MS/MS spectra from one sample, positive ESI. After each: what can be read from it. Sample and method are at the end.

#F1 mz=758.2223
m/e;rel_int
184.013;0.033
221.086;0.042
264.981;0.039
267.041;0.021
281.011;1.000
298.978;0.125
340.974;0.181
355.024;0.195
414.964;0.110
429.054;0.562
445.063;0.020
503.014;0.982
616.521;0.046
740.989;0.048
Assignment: Likely siloxane background ion. This scan alone may not settle the call. (p = 0.93). Eluted at 22.8 min.

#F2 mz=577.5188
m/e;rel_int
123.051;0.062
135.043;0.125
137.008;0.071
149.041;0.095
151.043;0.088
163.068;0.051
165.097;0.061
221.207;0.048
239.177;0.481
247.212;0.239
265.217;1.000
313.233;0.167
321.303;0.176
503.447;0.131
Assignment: Ion formula probably C37H69O4+. Eluted at 23.1 min.

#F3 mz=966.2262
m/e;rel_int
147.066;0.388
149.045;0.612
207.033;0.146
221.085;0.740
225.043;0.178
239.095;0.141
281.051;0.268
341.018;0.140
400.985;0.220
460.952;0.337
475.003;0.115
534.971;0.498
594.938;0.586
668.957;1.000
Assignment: Likely siloxane background ion. (p = 0.95). Eluted at 23.1 min.

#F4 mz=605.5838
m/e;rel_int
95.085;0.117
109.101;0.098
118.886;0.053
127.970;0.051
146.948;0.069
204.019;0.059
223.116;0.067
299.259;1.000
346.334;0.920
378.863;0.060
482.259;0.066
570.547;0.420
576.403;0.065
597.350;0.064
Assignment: Likely inorganic or metal-containing ion. This scan alone may not settle the call. (p = 0.78). Eluted at 22.6 min.

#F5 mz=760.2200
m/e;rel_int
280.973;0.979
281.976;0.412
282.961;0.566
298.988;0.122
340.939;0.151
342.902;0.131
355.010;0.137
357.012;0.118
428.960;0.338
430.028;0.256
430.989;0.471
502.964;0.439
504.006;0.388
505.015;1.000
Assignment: Likely siloxane background ion. This scan alone may not settle the call. (p = 0.93). Eluted at 22.5 min.

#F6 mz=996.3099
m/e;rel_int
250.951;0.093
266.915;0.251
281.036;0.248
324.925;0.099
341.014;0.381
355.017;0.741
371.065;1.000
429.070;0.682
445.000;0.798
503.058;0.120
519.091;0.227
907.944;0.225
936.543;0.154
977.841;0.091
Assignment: Likely siloxane background ion. This scan alone may not settle the call. (p = 0.93). Eluted at 23.0 min.

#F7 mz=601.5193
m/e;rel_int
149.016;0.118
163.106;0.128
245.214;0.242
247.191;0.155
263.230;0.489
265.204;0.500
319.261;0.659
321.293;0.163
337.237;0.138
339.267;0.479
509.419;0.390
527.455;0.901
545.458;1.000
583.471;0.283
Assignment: Neutral losses: C4H8 to 545.458. Ion formula probably C39H69O4+. This scan alone may not settle the call. Much of the strong signal is not assigned to this ion. Eluted at 22.5 min.

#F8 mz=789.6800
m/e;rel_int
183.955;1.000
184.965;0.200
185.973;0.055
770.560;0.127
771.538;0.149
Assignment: Ion formula probably C45H94N2O6P+. Another ion of the same compound would help confirm this. Eluted at 23.4 min.

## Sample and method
Organism or sample type: Homo sapiens
MS platform: LTQ Velos ETD
Preparation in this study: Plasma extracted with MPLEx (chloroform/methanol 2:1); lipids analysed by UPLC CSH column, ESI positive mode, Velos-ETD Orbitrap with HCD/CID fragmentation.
This injection: method: LC-MS/MS lipidomics, positive mode; material: blood plasma; clinical group: undiagnosed disease network participant (proband or relative)
Data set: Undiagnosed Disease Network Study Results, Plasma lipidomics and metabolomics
